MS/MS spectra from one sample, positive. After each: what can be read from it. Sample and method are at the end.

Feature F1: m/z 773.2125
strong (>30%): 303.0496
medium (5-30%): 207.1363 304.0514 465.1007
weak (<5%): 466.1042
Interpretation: Tentatively CC1OC(OCC2OC(Oc3cc(O)c4c(=O)c(OC5OC(CO)C(O)C(O)C5O)c(-c5ccc(O)c(O)c5)oc4c3)C(O)C(O)C2O)C(O)C(O)C1O or a related isomer (C33H40O21, [M+H]+). Likely class: Flavonoids. (p = 0.53). RT 2.3 min.
Peak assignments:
- 465.1007: C21H21O12+
- 303.0496: C15H11O7+
- 207.1363: C13H19O2+

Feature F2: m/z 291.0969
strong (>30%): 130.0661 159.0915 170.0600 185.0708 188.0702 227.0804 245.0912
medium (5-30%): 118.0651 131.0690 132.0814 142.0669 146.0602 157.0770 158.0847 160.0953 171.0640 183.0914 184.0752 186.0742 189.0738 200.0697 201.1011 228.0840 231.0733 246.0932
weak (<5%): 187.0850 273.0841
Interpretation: [M+H]+ of C14H14N2O5; best candidate, uncertain: Malonyltryptophan, O=C(O)CC(=O)NC(Cc1c[nH]c2ccccc12)C(=O)O. Likely class: Carboxylic acids and derivatives. (p = 0.67). RT 2.7 min.
Structure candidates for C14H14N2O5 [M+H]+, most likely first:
- Malonyltryptophan, O=C(O)CC(=O)NC(Cc1c[nH]c2ccccc12)C(=O)O (67%)
- other (33%)
Peak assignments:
- 245.0912: C13H13N2O3+ (loss of CH2O2)
- 227.0804: C13H11N2O2+ (loss of CH2O2 + H2O)
- 201.1011: C12H13N2O+ (loss of C2H2O4)
- 200.0697: C12H10NO2+ (loss of C2H5NO3)
- 188.0702: C11H10NO2+
- 187.0850: C11H11N2O+
- 185.0708: C11H9N2O+
- 184.0752: C12H10NO+
- 183.0914: C12H11N2+
- 170.0600: C11H8NO+
- 159.0915: C10H11N2+
- 157.0770: C10H9N2+
- 146.0602: C9H8NO+
- 132.0814: C9H10N+
- 130.0661: C9H8N+
- 118.0651: C8H8N+

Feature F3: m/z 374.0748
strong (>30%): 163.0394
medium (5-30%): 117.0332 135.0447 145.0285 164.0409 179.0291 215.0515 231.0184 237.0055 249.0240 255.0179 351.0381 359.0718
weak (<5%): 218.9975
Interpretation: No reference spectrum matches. No formula scored well. RT 2.0 min.

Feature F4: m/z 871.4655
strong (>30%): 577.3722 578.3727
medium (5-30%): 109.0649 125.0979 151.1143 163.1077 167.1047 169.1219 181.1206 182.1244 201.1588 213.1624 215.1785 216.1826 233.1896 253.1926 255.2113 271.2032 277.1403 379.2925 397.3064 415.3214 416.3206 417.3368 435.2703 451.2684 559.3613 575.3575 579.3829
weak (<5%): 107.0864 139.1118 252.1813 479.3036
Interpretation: Ion C44H71O17+, likely [M+H]+ of C44H70O17; structure open. This scan alone may not settle the call. (p = 0.72). RT 3.3 min.
Structure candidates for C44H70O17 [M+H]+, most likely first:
- CC1=C(CCC(C)COC2OC(CO)C(O)C(O)C2O)OC2CC3C4CC=C5CC(OC6OC(CO)C(OC7OCC(O)C(O)C7O)C(O)C6O)CCC5(C)C4CCC3(C)C12 (4%)
- Capsicoside C3, CC1CCC2(OC1)OC1CC3C4CC=C5CC(OC6OC(CO)C(OC7OC(CO)C(O)C(OC8OCC(O)C(O)C8O)C7O)C(O)C6O)CCC5(C)C4CCC3(C)C1C2C (4%)
- CC1CCC2(OC1)OC1CC3C4CC=C5CC(OC6OC(CO)C(OC7OC(COC8OCC(O)C(O)C8O)C(O)C(O)C7O)C(O)C6O)CCC5(C)C4CCC3(C)C1C2C (in silico) (3%)
- other (89%)
Peak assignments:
- 577.3722: C33H53O8+
- 575.3575: C33H51O8+
- 559.3613: C33H51O7+
- 479.3036: C27H43O7+
- 451.2684: C25H39O7+
- 417.3368: C27H45O3+
- 415.3214: C27H43O3+
- 255.2113: C19H27+
- 233.1896: C16H25O+
- 215.1785: C16H23+
- 213.1624: C16H21+
- 169.1219: C10H17O2+
- 139.1118: C9H15O+
- 109.0649: C7H9O+
- 107.0864: C8H11+

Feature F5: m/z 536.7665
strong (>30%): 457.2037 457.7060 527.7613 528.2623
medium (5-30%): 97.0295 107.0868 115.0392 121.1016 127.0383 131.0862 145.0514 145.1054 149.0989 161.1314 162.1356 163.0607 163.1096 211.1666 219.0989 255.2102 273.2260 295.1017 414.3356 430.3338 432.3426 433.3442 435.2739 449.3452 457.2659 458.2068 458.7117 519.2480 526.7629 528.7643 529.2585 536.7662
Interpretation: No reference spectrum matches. No formula scored well. By mass alone: 131.0862 C10H11+, 121.1016 C9H13+, 115.0392 C5H7O3+, 107.0868 C8H11+, 97.0295 C5H5O2+. RT 2.9 min.

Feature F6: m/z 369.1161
strong (>30%): 145.0284 177.0545
medium (5-30%): 117.0332 149.0611 178.0597
weak (<5%): 207.0616
Interpretation: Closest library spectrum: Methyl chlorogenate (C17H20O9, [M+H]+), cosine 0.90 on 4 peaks; too weak to name it. No formula scored well. RT 2.5 min.

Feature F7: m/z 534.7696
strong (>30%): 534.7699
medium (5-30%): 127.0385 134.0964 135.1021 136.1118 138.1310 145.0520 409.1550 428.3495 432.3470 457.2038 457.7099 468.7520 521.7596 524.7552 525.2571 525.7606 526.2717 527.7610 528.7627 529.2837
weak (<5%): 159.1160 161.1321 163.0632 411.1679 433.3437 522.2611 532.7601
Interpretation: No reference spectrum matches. No formula scored well. By mass alone: 161.1321 C12H17+, 136.1118 C9H14N+, 135.1021 C6H15O3+, 134.0964 C9H12N+. RT 3.3 min.

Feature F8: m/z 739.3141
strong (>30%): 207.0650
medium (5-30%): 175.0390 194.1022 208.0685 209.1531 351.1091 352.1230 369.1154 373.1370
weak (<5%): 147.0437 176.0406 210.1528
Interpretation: Ion formula probably C36H51O16+. (p = 0.78). RT 3.1 min.
Peak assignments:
- 373.1370: C13H25O12+
- 369.1154: C17H21O9+
- 351.1091: C17H19O8+
- 209.1531: C13H21O2+
- 207.0650: C11H11O4+
- 175.0390: C10H7O3+
- 147.0437: C9H7O2+

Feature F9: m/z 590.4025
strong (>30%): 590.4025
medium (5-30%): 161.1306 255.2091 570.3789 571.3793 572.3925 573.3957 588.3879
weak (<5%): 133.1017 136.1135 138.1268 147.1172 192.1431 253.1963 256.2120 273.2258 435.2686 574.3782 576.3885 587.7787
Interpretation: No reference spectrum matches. No formula scored well. Precursor loses H2O to 572.3925. By mass alone: 147.1172 C11H15+, 133.1017 C10H13+. RT 3.3 min.

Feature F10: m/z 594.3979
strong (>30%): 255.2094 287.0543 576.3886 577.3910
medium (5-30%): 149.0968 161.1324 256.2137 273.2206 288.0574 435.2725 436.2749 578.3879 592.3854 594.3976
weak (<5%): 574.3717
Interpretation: Ion formula probably C33H56NO8+. Likely class: Steroids and steroid derivatives. (p = 0.85). RT 2.9 min.
Peak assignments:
- 594.3976: C33H56NO8+ precursor
- 576.3886: C33H54NO7+ (loss of H2O)
- 435.2725: C25H39O6+
- 287.0543: C15H11O6+
- 273.2206: C19H29O+
- 255.2094: C19H27+
- 161.1324: C12H17+
- 149.0968: C10H13O+

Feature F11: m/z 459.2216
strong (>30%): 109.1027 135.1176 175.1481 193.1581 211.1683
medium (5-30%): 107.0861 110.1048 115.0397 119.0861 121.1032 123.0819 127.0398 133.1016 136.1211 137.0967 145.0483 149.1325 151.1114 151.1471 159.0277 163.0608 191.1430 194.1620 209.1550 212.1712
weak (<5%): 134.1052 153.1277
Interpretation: Tentatively CC1=CC(=O)CC(C)(C)C1CCC(C)OC1OC(COC(=O)CC(=O)O)C(O)C(O)C1O or a related isomer (C22H34O10, [M+H]+). Likely class: Fatty Acyls. (p = 0.67). RT 3.3 min.
Structure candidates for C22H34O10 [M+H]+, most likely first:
- CC1=CC(=O)CC(C)(C)C1CCC(C)OC1OC(COC(=O)CC(=O)O)C(O)C(O)C1O (67%)
- other (33%)
Peak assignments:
- 211.1683: C13H23O2+
- 209.1550: C13H21O2+
- 193.1581: C13H21O+
- 191.1430: C13H19O+
- 175.1481: C13H19+
- 163.0608: C6H11O5+
- 159.0277: C6H7O5+
- 153.1277: C10H17O+
- 151.1471: C11H19+
- 151.1114: C10H15O+
- 149.1325: C11H17+
- 145.0483: C6H9O4+
- 137.0967: C9H13O+
- 135.1176: C10H15+
- 133.1016: C10H13+
- 127.0398: C6H7O3+
- 119.0861: C9H11+
- 115.0397: C5H7O3+
- 107.0861: C8H11+

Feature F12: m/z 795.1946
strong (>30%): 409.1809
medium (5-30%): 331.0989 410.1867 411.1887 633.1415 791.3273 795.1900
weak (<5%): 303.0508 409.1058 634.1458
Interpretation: Ion C33H40NaO21+, likely [M+Na]+ of C33H40O21; structure open. Likely class: Flavonoids. (p = 0.85). RT 2.3 min.
Structure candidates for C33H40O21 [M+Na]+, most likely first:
- quercetin 3-rutinoside-7-galactoside, CC1OC(OCC2OC(Oc3c(-c4ccc(O)c(O)c4)oc4cc(OC5OC(CO)C(O)C(O)C5O)cc(O)c4c3=O)C(O)C(O)C2O)C(O)C(O)C1O (17%)
- CC1OC(Oc2cc(O)c3c(=O)c(OC4OC(CO)C(O)C(O)C4O)c(-c4ccc(O)c(O)c4)oc3c2)C(O)C(O)C1OC1OC(CO)C(O)C(O)C1O (7%)
- CC1OC(Oc2c(-c3ccc(O)c(O)c3)oc3cc(OC4OC(CO)C(O)C(O)C4O)cc(O)c3c2=O)C(OC2OC(CO)C(O)C(O)C2O)C(O)C1O (4%)
- other (72%)
Peak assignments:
- 795.1900: C33H40NaO21+ precursor
- 633.1415: C27H30NaO16+
- 303.0508: C15H11O7+

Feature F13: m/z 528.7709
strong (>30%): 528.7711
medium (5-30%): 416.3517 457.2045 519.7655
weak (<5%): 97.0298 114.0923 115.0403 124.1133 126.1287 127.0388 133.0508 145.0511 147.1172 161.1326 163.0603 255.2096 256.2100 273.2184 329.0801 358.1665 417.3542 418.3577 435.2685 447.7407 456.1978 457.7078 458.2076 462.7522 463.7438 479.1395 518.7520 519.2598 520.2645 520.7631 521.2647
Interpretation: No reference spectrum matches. No formula scored well. By mass alone: 161.1326 C12H17+, 147.1172 C11H15+, 126.1287 C8H16N+, 124.1133 C8H14N+, 114.0923 C6H12NO+. RT 3.2 min.

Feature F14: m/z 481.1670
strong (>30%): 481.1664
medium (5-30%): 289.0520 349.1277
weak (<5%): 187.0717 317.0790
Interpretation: Ion C21H30NaO11+, likely [M+Na]+ of C21H30O11; structure open. This scan alone may not settle the call. (p = 0.91). RT 3.0 min.
Peak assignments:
- 481.1664: C21H30NaO11+ precursor
- 289.0520: C9H14NaO9+
- 187.0717: C10H12NaO2+

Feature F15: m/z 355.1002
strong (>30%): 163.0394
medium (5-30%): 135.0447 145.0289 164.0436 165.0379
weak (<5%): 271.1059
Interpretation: Likely Chlorogenic Acid, O=C(C=Cc1ccc(O)c(O)c1)OC1CC(O)(C(=O)O)CC(O)C1O (C16H18O9, [M+H]+). Likely class: Cinnamic acids and derivatives. (p = 0.86). RT 1.6 min.
Structure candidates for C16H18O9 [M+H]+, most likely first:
- Chlorogenic Acid, O=C(C=Cc1ccc(O)c(O)c1)OC1CC(O)(C(=O)O)CC(O)C1O (86%)
- Cryptochlorogenic acid, O=C(C=Cc1ccc(O)c(O)c1)OC1C(O)CC(O)(C(=O)O)CC1O (4%)
- other (10%)
Peak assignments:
- 165.0379: C5H9O6+
- 163.0394: C9H7O3+ caffeoyl acylium
- 145.0289: C9H5O2+
- 135.0447: C8H7O2+ (piece *C=Cc1ccc(O)c(O)c1)

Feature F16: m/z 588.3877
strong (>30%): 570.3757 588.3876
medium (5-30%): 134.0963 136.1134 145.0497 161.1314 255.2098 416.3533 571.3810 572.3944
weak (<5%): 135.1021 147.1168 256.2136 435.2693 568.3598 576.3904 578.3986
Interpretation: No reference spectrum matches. No formula scored well. Precursor loses H2O to 570.3757. By mass alone: 147.1168 C11H15+, 134.0963 C9H12N+. RT 3.3 min.

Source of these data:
Organism: Solanum lycopersicum
Acquired on: maXis
Method: maXis QTOF, C18, positive mode
Material: petiole
Title: 3D Nightshade MaXis
